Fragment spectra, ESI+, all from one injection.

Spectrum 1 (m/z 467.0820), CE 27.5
51.0237, 1
69.0342, 2
79.0185, 7 "C5H3O+"
81.0341, 3
97.0288, 2
107.0131, 2
109.0285, 1
125.0234, 4 "C6H5O3+"
127.0389, 2
143.0338, 9 "C6H7O4+"
153.0181, 100 "C7H5O4+"
154.0213, 2
297.0608, 1
[M+H-H2O]+ of C20H20O14; a weak lead is O=C(OCC1OC(OC(=O)c2cc(O)c(O)c(O)c2)C(O)C(O)C1O)c1cc(O)c(O)c(O)c1 or something close to it. Class: Benzene and substituted derivatives. Confidence 0.57.
Structure candidates for C20H20O14 [M+H-H2O]+, most likely first: Hamamelitannin, O=C(OCC1OC(O)C(O)(COC(=O)c2cc(O)c(O)c(O)c2)C1O)c1cc(O)c(O)c(O)c1 (0.10); O=C(OCC1OC(O)C(OC(=O)c2cc(O)c(O)c(O)c2)C(O)C1O)c1cc(O)c(O)c(O)c1 (0.09); O=C(OCC1OC(OC(=O)c2cc(O)c(O)c(O)c2)C(O)C(O)C1O)c1cc(O)c(O)c(O)c1 (0.08); O=CC(O)C(O)C(OC(=O)c1cc(O)c(O)c(O)c1)C(O)COC(=O)c1cc(O)c(O)c(O)c1 (0.06); O=C(OCC1OC(O)C(O)C(OC(=O)c2cc(O)c(O)c(O)c2)C1O)c1cc(O)c(O)c(O)c1 (0.04); other (0.63)

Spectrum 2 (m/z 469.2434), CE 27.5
55.0551, 27 "C4H7+"
67.0550, 35 "C5H7+"
69.0342, 34 "C4H5O+"
81.0705, 69 "C6H9+"
85.0290, 41 "C4H5O2+"
91.0547, 53 "C7H7+"
93.0704, 100 "C7H9+"
95.0496, 27 "C6H7O+"
95.0859, 56 "C7H11+"
105.0702, 54 "C8H9+"
107.0859, 55 "C8H11+"
109.1014, 48 "C8H13+"
119.0857, 49 "C9H11+"
121.1013, 35 "C9H13+"
133.1012, 27 "C10H13+"
145.1014, 27 "C11H13+"
147.1169, 45 "C11H15+"
203.1791, 28 "C15H23+"
Best ion formula, uncertain: C24H37O9+. Confidence 0.81.

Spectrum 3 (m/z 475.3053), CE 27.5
55.0550, 27 "C4H7+"
67.0550, 92 "C5H7+"
69.0706, 26 "C5H9+"
79.0549, 100 "C6H7+"
81.0705, 93 "C6H9+"
91.0547, 71 "C7H7+"
93.0704, 87 "C7H9+"
95.0496, 31 "C6H7O+"
95.0860, 35 "C7H11+"
105.0702, 44 "C8H9+"
107.0858, 41 "C8H11+"
119.0856, 24 "C9H11+"
121.1014, 18 "C9H13+"
147.1167, 30 "C11H15+"
149.1325, 25 "C11H17+"
171.1167, 27 "C13H15+"
207.1379, 29 "C13H19O2+"
475.3047, 72 "precursor"
Best ion formula, uncertain: C28H43O6+. Confidence 0.59.

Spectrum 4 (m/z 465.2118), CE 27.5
81.0705, 50 "C6H9+"
91.0545, 30 "C7H7+"
93.0703, 34 "C7H9+"
95.0860, 25 "C7H11+"
105.0702, 27 "C8H9+"
107.0858, 53 "C8H11+"
125.0963, 27 "C8H13O+"
137.0599, 28 "C8H9O2+"
153.1272, 83 "C10H17O+"
161.0594, 45 "C10H9O2+"
167.0700, 100 "C9H11O3+"
181.0858, 82 "C10H13O3+"
189.0910, 70 "C12H13O2+"
285.1119, 28 "C17H17O4+"
343.1536, 36 "C20H23O5+"
360.1572, 31 "C20H24O6+•"
361.1643, 87 "C20H25O6+"
429.3012, 27
Best ion formula, uncertain: C24H33O9+. Confidence 0.84.
Structure candidates for C24H32O9 [M+H]+, most likely first: COC1(c2cccc(OC3OC(CO)C(O)C(O)C3O)c2)OOC12C1CC3CC(C1)CC2C3 (0.10); COC1(c2cccc(C3(O)C(O)OC(CO)C(O)C3O)c2)OOC12C1CC3CC(C1)CC2C3 (0.03); other (0.87)

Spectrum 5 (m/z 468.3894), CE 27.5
57.0707, 56 "C4H9+"
69.0707, 8 "C5H9+"
71.0863, 32 "C5H11+"
73.0655, 3
83.0861, 3
85.1017, 22 "C6H13+"
89.0602, 100
99.1173, 8 "C7H15+"
107.0707, 3
133.0858, 57
134.9819, 8
177.1118, 19
195.1239, 5 "C8H19O5+"
239.1491, 4 "C10H23O6+"
283.1748, 29 "C12H27O7+"
344.9127, 4
451.2237, 4
451.3634, 19 "C24H51O7+ loss of NH3"
[M+NH4]+ of C24H50O7; a weak lead is Hexaethylene glycol monododecyl ether, CCCCCCCCCCCCOCCOCCOCCOCCOCCOCCO or something close to it. Class: Organooxygen compounds. Confidence 0.57.
Structure candidates for C24H50O7 [M+NH4]+, most likely first: Hexaethylene glycol monododecyl ether, CCCCCCCCCCCCOCCOCCOCCOCCOCCOCCO (0.57); other (0.43)

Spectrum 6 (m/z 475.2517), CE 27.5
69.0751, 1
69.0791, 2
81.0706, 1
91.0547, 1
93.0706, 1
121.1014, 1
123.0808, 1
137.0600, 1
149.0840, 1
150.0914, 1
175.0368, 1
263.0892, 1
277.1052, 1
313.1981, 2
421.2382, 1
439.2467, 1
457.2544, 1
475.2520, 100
Mass differences fit C6H10O5 to 313.1981. Small ions: 150.0914 C9H12NO+, 123.0808 C8H11O+, 121.1014 C9H13+, 93.0706 C7H9+, 91.0547 C7H7+, 81.0706 C6H9+. Possible markers: 91.0547 (benzyl or tropylium). Formula: undetermined. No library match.

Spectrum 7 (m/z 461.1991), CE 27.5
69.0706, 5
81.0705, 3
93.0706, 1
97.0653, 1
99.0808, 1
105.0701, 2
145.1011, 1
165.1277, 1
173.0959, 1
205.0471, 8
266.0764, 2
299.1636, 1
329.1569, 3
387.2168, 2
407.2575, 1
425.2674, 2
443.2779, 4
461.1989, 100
Mass differences fit C5H8O4 to 329.1569. Small ions: 165.1277 C11H17O+, 145.1011 C11H13+, 105.0701 C8H9+, 99.0808 C6H11O+, 97.0653 C6H9O+, 93.0706 C7H9+, 81.0705 C6H9+, 69.0706 C5H9+. Formula: undetermined. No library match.

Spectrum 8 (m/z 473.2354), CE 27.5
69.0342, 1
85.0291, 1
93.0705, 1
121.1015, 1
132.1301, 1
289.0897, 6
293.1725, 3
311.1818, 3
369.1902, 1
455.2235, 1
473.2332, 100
Mass differences fit C6H10O5 to 311.1818, C6H12O6 to 293.1725. Small ions: 121.1015 C9H13+, 93.0705 C7H9+, 85.0291 C4H5O2+, 69.0342 C4H5O+. Formula: undetermined. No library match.

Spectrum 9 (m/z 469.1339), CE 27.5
69.0341, 4 "C4H5O+"
79.0184, 6 "C5H3O+"
81.0341, 8 "C5H5O+"
85.0291, 7 "C4H5O2+"
97.0288, 6 "C5H5O2+"
127.0390, 7 "C6H7O3+"
137.0596, 6 "C8H9O2+"
143.0337, 7 "C6H7O4+"
153.0181, 100 "C7H5O4+"
161.0596, 4 "C10H9O2+"
165.0544, 8 "C9H9O3+"
171.0287, 6 "C7H7O5+"
179.0700, 5 "C10H11O3+"
203.0700, 6 "C12H11O3+"
221.0803, 5 "C12H13O4+"
245.0807, 9 "C14H13O4+"
263.0913, 7 "C14H15O5+"
307.1256, 4
[M+H]+ of C21H24O12; a weak lead is O=C(OCC1OC(OCCc2ccc(O)c(O)c2)C(O)C(O)C1O)c1cc(O)c(O)c(O)c1 or something close to it. Confidence 0.51.
Structure candidates for C21H24O12 [M+H]+, most likely first: O=C(OCC1OC(OCCc2ccc(O)c(O)c2)C(O)C(O)C1O)c1cc(O)c(O)c(O)c1 (0.18); other (0.82)

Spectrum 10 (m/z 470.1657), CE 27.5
69.0342, 3
79.0184, 2
81.0341, 6 "C5H5O+"
85.0289, 3
97.0290, 7 "C5H5O2+"
107.0130, 1
109.0288, 5 "C6H5O2+"
125.0234, 2
127.0390, 8 "C6H7O3+"
143.0340, 4 "C6H7O4+"
145.0499, 2
153.0182, 100 "C7H5O4+"
154.0216, 3
171.0286, 14 "C7H7O5+"
297.0601, 12 "C13H13O8+"
315.0706, 13 "C13H15O9+"
407.0045, 1
453.0079, 2
[M+NH4]+ of C21H24O11; a weak lead is O=C(OCC1OC(Oc2ccc(CCO)cc2)C(O)C(O)C1O)c1cc(O)c(O)c(O)c1 or something close to it. Confidence 0.52.
Structure candidates for C21H24O11 [M+NH4]+, most likely first: 6'-O-Galloylsalidroside, O=C(OCC1OC(OCCc2ccc(O)cc2)C(O)C(O)C1O)c1cc(O)c(O)c(O)c1 (0.10); O=C(OCC1OC(Oc2ccc(CCO)cc2)C(O)C(O)C1O)c1cc(O)c(O)c(O)c1 (0.10); other (0.80)

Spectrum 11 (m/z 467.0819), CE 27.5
69.0342, 2
79.0185, 6 "C5H3O+"
81.0341, 4
81.0705, 1
93.0704, 1
97.0288, 2
107.0130, 1
107.0858, 1
109.0287, 2
125.0234, 4
127.0390, 3
133.1011, 1
143.0338, 8 "C6H7O4+"
153.0181, 100 "C7H5O4+"
154.0214, 2
171.0287, 2
297.0603, 1
[M+H-H2O]+ of C20H20O14; a weak lead is O=C(OCC1OC(OC(=O)c2cc(O)c(O)c(O)c2)C(O)C(O)C1O)c1cc(O)c(O)c(O)c1 or something close to it. Class: Benzene and substituted derivatives. Confidence 0.57.
Structure candidates for C20H20O14 [M+H-H2O]+, most likely first: Hamamelitannin, O=C(OCC1OC(O)C(O)(COC(=O)c2cc(O)c(O)c(O)c2)C1O)c1cc(O)c(O)c(O)c1 (0.10); O=C(OCC1OC(O)C(OC(=O)c2cc(O)c(O)c(O)c2)C(O)C1O)c1cc(O)c(O)c(O)c1 (0.09); O=C(OCC1OC(OC(=O)c2cc(O)c(O)c(O)c2)C(O)C(O)C1O)c1cc(O)c(O)c(O)c1 (0.08); O=CC(O)C(O)C(OC(=O)c1cc(O)c(O)c(O)c1)C(O)COC(=O)c1cc(O)c(O)c(O)c1 (0.06); O=C(OCC1OC(O)C(O)C(OC(=O)c2cc(O)c(O)c(O)c2)C1O)c1cc(O)c(O)c(O)c1 (0.04); other (0.63)

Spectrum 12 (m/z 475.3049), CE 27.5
55.0551, 23 "C4H7+"
67.0550, 86 "C5H7+"
69.0706, 22 "C5H9+"
79.0548, 99 "C6H7+"
81.0705, 100 "C6H9+"
83.0861, 16 "C6H11+"
91.0547, 68 "C7H7+"
93.0704, 85 "C7H9+"
95.0495, 28 "C6H7O+"
95.0860, 35 "C7H11+"
105.0702, 42 "C8H9+"
107.0858, 35 "C8H11+"
119.0857, 22 "C9H11+"
147.1167, 31 "C11H15+"
149.1324, 24 "C11H17+"
171.1167, 25 "C13H15+"
207.1376, 29 "C13H19O2+"
475.3059, 64 "precursor"
Best ion formula, uncertain: C28H43O6+. Confidence 0.59.

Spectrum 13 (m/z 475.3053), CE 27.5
55.0551, 26 "C4H7+"
67.0550, 94 "C5H7+"
69.0706, 24 "C5H9+"
79.0549, 100 "C6H7+"
81.0705, 94 "C6H9+"
83.0861, 18 "C6H11+"
91.0547, 65 "C7H7+"
93.0704, 90 "C7H9+"
95.0496, 24 "C6H7O+"
95.0860, 32 "C7H11+"
105.0702, 42 "C8H9+"
107.0859, 38 "C8H11+"
119.0856, 22 "C9H11+"
147.1167, 31 "C11H15+"
149.1324, 25 "C11H17+"
171.1168, 23 "C13H15+"
207.1377, 27 "C13H19O2+"
475.3056, 54 "precursor"
Best ion formula, uncertain: C28H43O6+. Confidence 0.59.

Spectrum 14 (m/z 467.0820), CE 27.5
79.0185, 7 "C5H3O+"
81.0342, 2
97.0289, 2
107.0131, 1
109.0286, 1
125.0235, 3
127.0391, 2
143.0338, 8 "C6H7O4+"
153.0182, 100 "C7H5O4+"
154.0214, 2
297.0604, 1
[M+H-H2O]+ of C20H20O14; a weak lead is O=C(OCC1OC(OC(=O)c2cc(O)c(O)c(O)c2)C(O)C(O)C1O)c1cc(O)c(O)c(O)c1 or something close to it. Class: Benzene and substituted derivatives. Confidence 0.57.
Structure candidates for C20H20O14 [M+H-H2O]+, most likely first: Hamamelitannin, O=C(OCC1OC(O)C(O)(COC(=O)c2cc(O)c(O)c(O)c2)C1O)c1cc(O)c(O)c(O)c1 (0.10); O=C(OCC1OC(O)C(OC(=O)c2cc(O)c(O)c(O)c2)C(O)C1O)c1cc(O)c(O)c(O)c1 (0.09); O=C(OCC1OC(OC(=O)c2cc(O)c(O)c(O)c2)C(O)C(O)C1O)c1cc(O)c(O)c(O)c1 (0.08); O=CC(O)C(O)C(OC(=O)c1cc(O)c(O)c(O)c1)C(O)COC(=O)c1cc(O)c(O)c(O)c1 (0.06); O=C(OCC1OC(O)C(O)C(OC(=O)c2cc(O)c(O)c(O)c2)C1O)c1cc(O)c(O)c(O)c1 (0.04); other (0.63)

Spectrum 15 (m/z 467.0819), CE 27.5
69.0342, 1
79.0185, 6 "C5H3O+"
81.0341, 3
97.0289, 2
107.0130, 2
109.0286, 1
125.0234, 4
127.0392, 2
143.0338, 8 "C6H7O4+"
153.0181, 100 "C7H5O4+"
154.0214, 2
297.0601, 1
[M+H-H2O]+ of C20H20O14; a weak lead is O=C(OCC1OC(OC(=O)c2cc(O)c(O)c(O)c2)C(O)C(O)C1O)c1cc(O)c(O)c(O)c1 or something close to it. Class: Benzene and substituted derivatives. Confidence 0.57.
Structure candidates for C20H20O14 [M+H-H2O]+, most likely first: Hamamelitannin, O=C(OCC1OC(O)C(O)(COC(=O)c2cc(O)c(O)c(O)c2)C1O)c1cc(O)c(O)c(O)c1 (0.10); O=C(OCC1OC(O)C(OC(=O)c2cc(O)c(O)c(O)c2)C(O)C1O)c1cc(O)c(O)c(O)c1 (0.09); O=C(OCC1OC(OC(=O)c2cc(O)c(O)c(O)c2)C(O)C(O)C1O)c1cc(O)c(O)c(O)c1 (0.08); O=CC(O)C(O)C(OC(=O)c1cc(O)c(O)c(O)c1)C(O)COC(=O)c1cc(O)c(O)c(O)c1 (0.06); O=C(OCC1OC(O)C(O)C(OC(=O)c2cc(O)c(O)c(O)c2)C1O)c1cc(O)c(O)c(O)c1 (0.04); other (0.63)

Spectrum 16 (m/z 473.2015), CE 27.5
85.0289, 29 "C4H5O2+"
91.0548, 29 "C7H7+"
93.0705, 41 "C7H9+"
95.0496, 23 "C6H7O+"
95.0859, 100 "C7H11+"
97.0288, 31 "C5H5O2+"
119.0858, 27 "C9H11+"
121.1016, 55 "C9H13+"
123.0808, 32 "C8H11O+"
149.0965, 55 "C10H13O+"
153.0186, 27 "C7H5O4+"
189.1275, 27 "C13H17O+"
203.0525, 61
207.1380, 43 "C13H19O2+"
293.1710, 45
311.1479, 29
311.1820, 23
415.1913, 40
Likely formula C22H32O11 ([M+H]+, ion C22H33O11+). Confidence 0.75.

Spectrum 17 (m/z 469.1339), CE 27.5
69.0341, 4 "C4H5O+"
79.0184, 6 "C5H3O+"
81.0341, 8 "C5H5O+"
85.0291, 7 "C4H5O2+"
97.0288, 6 "C5H5O2+"
127.0390, 7 "C6H7O3+"
137.0596, 6 "C8H9O2+"
143.0337, 7 "C6H7O4+"
153.0181, 100 "C7H5O4+"
161.0596, 4 "C10H9O2+"
165.0544, 8 "C9H9O3+"
171.0287, 6 "C7H7O5+"
179.0700, 5 "C10H11O3+"
203.0700, 6 "C12H11O3+"
221.0803, 5 "C12H13O4+"
245.0807, 9 "C14H13O4+"
263.0913, 7 "C14H15O5+"
307.1256, 4
[M+H]+ of C21H24O12; a weak lead is O=C(OCC1OC(OCCc2ccc(O)c(O)c2)C(O)C(O)C1O)c1cc(O)c(O)c(O)c1 or something close to it. Confidence 0.51.
Structure candidates for C21H24O12 [M+H]+, most likely first: O=C(OCC1OC(OCCc2ccc(O)c(O)c2)C(O)C(O)C1O)c1cc(O)c(O)c(O)c1 (0.18); other (0.82)

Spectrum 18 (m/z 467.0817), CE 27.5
69.0343, 1
79.0185, 6 "C5H3O+"
81.0341, 1
97.0290, 2
107.0131, 1
125.0233, 3
127.0390, 3
143.0338, 8 "C6H7O4+"
153.0181, 100 "C7H5O4+"
154.0212, 2
171.0283, 1
237.0384, 1
297.0589, 1
[M+H-H2O]+ of C20H20O14; a weak lead is O=C(OCC1OC(OC(=O)c2cc(O)c(O)c(O)c2)C(O)C(O)C1O)c1cc(O)c(O)c(O)c1 or something close to it. Class: Benzene and substituted derivatives. Confidence 0.57.
Structure candidates for C20H20O14 [M+H-H2O]+, most likely first: Hamamelitannin, O=C(OCC1OC(O)C(O)(COC(=O)c2cc(O)c(O)c(O)c2)C1O)c1cc(O)c(O)c(O)c1 (0.10); O=C(OCC1OC(O)C(OC(=O)c2cc(O)c(O)c(O)c2)C(O)C1O)c1cc(O)c(O)c(O)c1 (0.09); O=C(OCC1OC(OC(=O)c2cc(O)c(O)c(O)c2)C(O)C(O)C1O)c1cc(O)c(O)c(O)c1 (0.08); O=CC(O)C(O)C(OC(=O)c1cc(O)c(O)c(O)c1)C(O)COC(=O)c1cc(O)c(O)c(O)c1 (0.06); O=C(OCC1OC(O)C(O)C(OC(=O)c2cc(O)c(O)c(O)c2)C1O)c1cc(O)c(O)c(O)c1 (0.04); other (0.63)

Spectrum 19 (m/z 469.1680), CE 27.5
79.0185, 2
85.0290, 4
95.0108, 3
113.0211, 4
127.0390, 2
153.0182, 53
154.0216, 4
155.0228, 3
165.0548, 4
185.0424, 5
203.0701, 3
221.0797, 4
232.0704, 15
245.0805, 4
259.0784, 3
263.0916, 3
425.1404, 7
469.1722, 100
Small ions: 85.0290 C4H5O2+. Formula: undetermined. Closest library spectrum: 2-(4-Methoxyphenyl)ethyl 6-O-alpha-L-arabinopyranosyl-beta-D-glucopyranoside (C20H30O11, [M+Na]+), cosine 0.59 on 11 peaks; too weak to name it.

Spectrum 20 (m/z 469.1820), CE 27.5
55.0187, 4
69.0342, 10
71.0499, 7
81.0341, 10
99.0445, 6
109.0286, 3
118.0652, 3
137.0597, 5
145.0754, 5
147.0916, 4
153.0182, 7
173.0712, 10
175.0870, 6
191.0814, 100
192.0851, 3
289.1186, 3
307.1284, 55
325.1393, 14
Mass differences fit C6H10O5 to 307.1284. Ranked ion formulas (unconfirmed): C21H29N2O10+, score 0.60. Assuming C21H29N2O10+: main product ions: 325.1393 C15H21N2O6+, 307.1284 C15H19N2O5+, 191.0814 C10H11N2O2+, 175.0870 C10H11N2O+, 173.0712 C10H9N2O+, 153.0182 C7H5O4+, 147.0916 C9H11N2+, 145.0754 C9H9N2+, 137.0597 C8H9O2+, 99.0445 C5H7O2+, 81.0341 C5H5O+, 71.0499 C4H7O+, 69.0342 C4H5O+. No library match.

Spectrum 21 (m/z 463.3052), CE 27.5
69.0706, 15 "C5H9+"
79.0549, 10 "C6H7+"
81.0705, 70 "C6H9+"
91.0548, 8 "C7H7+"
93.0704, 8 "C7H9+"
99.0808, 21 "C6H11O+"
105.0702, 11 "C8H9+"
107.0858, 36 "C8H11+"
125.0962, 100 "C8H13O+"
143.1066, 75 "C8H15O2+"
145.1014, 10 "C11H13+"
173.0959, 9 "C12H13O+"
283.1686, 7
285.1852, 8 "C19H25O2+"
301.1797, 9 "C19H25O3+"
303.1951, 65 "C19H27O3+"
427.2836, 14 "C27H39O4+ loss of 2 H2O"
463.3052, 10 "precursor"
[M+H-H2O]+ of C27H44O7; a weak lead is Ecdysterone, CC(C)(O)CCC(O)C(C)(O)C1CCC2(O)C3=CC(=O)C4CC(O)C(O)CC4(C)C3CCC12C or something close to it. Class: Steroids and steroid derivatives. Confidence 0.60.
Structure candidates, most likely first: shidasterone, CC1(C)CCC(C(C)(O)C2CCC3(O)C4=CC(=O)C5CC(O)C(O)CC5(C)C4CCC23C)O1 as [M+H]+ (0.07); Ecdysterone, CC(C)(O)CCC(O)C(C)(O)C1CCC2(O)C3=CC(=O)C4CC(O)C(O)CC4(C)C3CCC12C as [M+H-H2O]+ (0.05); CC(C)=CCC(O)C(C)(O)C1CCC2(O)C3=CC(=O)C4CC(O)C(O)CC4(C)C3CCC12C as [M+H]+ (0.03); other (0.85)

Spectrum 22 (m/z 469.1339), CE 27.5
69.0341, 4 "C4H5O+"
79.0184, 6 "C5H3O+"
81.0341, 8 "C5H5O+"
85.0291, 7 "C4H5O2+"
97.0288, 6 "C5H5O2+"
127.0390, 7 "C6H7O3+"
137.0596, 6 "C8H9O2+"
143.0337, 7 "C6H7O4+"
153.0181, 100 "C7H5O4+"
161.0596, 4 "C10H9O2+"
165.0544, 8 "C9H9O3+"
171.0287, 6 "C7H7O5+"
179.0700, 5 "C10H11O3+"
203.0700, 6 "C12H11O3+"
221.0803, 5 "C12H13O4+"
245.0807, 9 "C14H13O4+"
263.0913, 7 "C14H15O5+"
307.1256, 4
[M+H]+ of C21H24O12; a weak lead is O=C(OCC1OC(OCCc2ccc(O)c(O)c2)C(O)C(O)C1O)c1cc(O)c(O)c(O)c1 or something close to it. Confidence 0.51.
Structure candidates for C21H24O12 [M+H]+, most likely first: O=C(OCC1OC(OCCc2ccc(O)c(O)c2)C(O)C(O)C1O)c1cc(O)c(O)c(O)c1 (0.18); other (0.82)

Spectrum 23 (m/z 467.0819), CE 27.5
69.0342, 1
79.0184, 6 "C5H3O+"
81.0341, 4
81.0705, 1
97.0288, 2
107.0130, 1
109.0287, 1
125.0234, 3
127.0390, 2
143.0338, 7 "C6H7O4+"
153.0181, 100 "C7H5O4+"
154.0213, 2
269.1750, 1
297.0589, 1
[M+H-H2O]+ of C20H20O14; a weak lead is O=C(OCC1OC(OC(=O)c2cc(O)c(O)c(O)c2)C(O)C(O)C1O)c1cc(O)c(O)c(O)c1 or something close to it. Class: Benzene and substituted derivatives. Confidence 0.57.
Structure candidates for C20H20O14 [M+H-H2O]+, most likely first: Hamamelitannin, O=C(OCC1OC(O)C(O)(COC(=O)c2cc(O)c(O)c(O)c2)C1O)c1cc(O)c(O)c(O)c1 (0.10); O=C(OCC1OC(O)C(OC(=O)c2cc(O)c(O)c(O)c2)C(O)C1O)c1cc(O)c(O)c(O)c1 (0.09); O=C(OCC1OC(OC(=O)c2cc(O)c(O)c(O)c2)C(O)C(O)C1O)c1cc(O)c(O)c(O)c1 (0.08); O=CC(O)C(O)C(OC(=O)c1cc(O)c(O)c(O)c1)C(O)COC(=O)c1cc(O)c(O)c(O)c1 (0.06); O=C(OCC1OC(O)C(O)C(OC(=O)c2cc(O)c(O)c(O)c2)C1O)c1cc(O)c(O)c(O)c1 (0.04); other (0.63)

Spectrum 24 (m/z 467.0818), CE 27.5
69.0341, 1
79.0184, 6 "C5H3O+"
81.0340, 3
97.0288, 2
107.0130, 2
109.0287, 2
125.0234, 3
127.0390, 2
143.0338, 7 "C6H7O4+"
153.0181, 100 "C7H5O4+"
154.0213, 2
171.0286, 1
297.0601, 1
[M+H-H2O]+ of C20H20O14; a weak lead is O=C(OCC1OC(OC(=O)c2cc(O)c(O)c(O)c2)C(O)C(O)C1O)c1cc(O)c(O)c(O)c1 or something close to it. Class: Benzene and substituted derivatives. Confidence 0.57.
Structure candidates for C20H20O14 [M+H-H2O]+, most likely first: Hamamelitannin, O=C(OCC1OC(O)C(O)(COC(=O)c2cc(O)c(O)c(O)c2)C1O)c1cc(O)c(O)c(O)c1 (0.10); O=C(OCC1OC(O)C(OC(=O)c2cc(O)c(O)c(O)c2)C(O)C1O)c1cc(O)c(O)c(O)c1 (0.09); O=C(OCC1OC(OC(=O)c2cc(O)c(O)c(O)c2)C(O)C(O)C1O)c1cc(O)c(O)c(O)c1 (0.08); O=CC(O)C(O)C(OC(=O)c1cc(O)c(O)c(O)c1)C(O)COC(=O)c1cc(O)c(O)c(O)c1 (0.06); O=C(OCC1OC(O)C(O)C(OC(=O)c2cc(O)c(O)c(O)c2)C1O)c1cc(O)c(O)c(O)c1 (0.04); other (0.63)

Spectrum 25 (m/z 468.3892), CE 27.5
57.0707, 60 "C4H9+"
69.0707, 5 "C5H9+"
71.0862, 44 "C5H11+"
73.0657, 4
81.0707, 4
85.1017, 29 "C6H13+"
89.0602, 100
97.1015, 3
99.1173, 7 "C7H15+"
107.0706, 4
113.1328, 4
133.0859, 61
169.1951, 6 "C12H25+"
177.1121, 27
257.2483, 5 "C16H33O2+"
283.1748, 26 "C12H27O7+"
314.2763, 3
451.3623, 17 "C24H51O7+ loss of NH3"
[M+NH4]+ of C24H50O7; a weak lead is Hexaethylene glycol monododecyl ether, CCCCCCCCCCCCOCCOCCOCCOCCOCCOCCO or something close to it. Class: Organooxygen compounds. Confidence 0.57.
Structure candidates for C24H50O7 [M+NH4]+, most likely first: Hexaethylene glycol monododecyl ether, CCCCCCCCCCCCOCCOCCOCCOCCOCCOCCO (0.57); other (0.43)

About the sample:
Study organism: Stachyurus yunnanensis
Mass spectrometer: Q Exactive
Title: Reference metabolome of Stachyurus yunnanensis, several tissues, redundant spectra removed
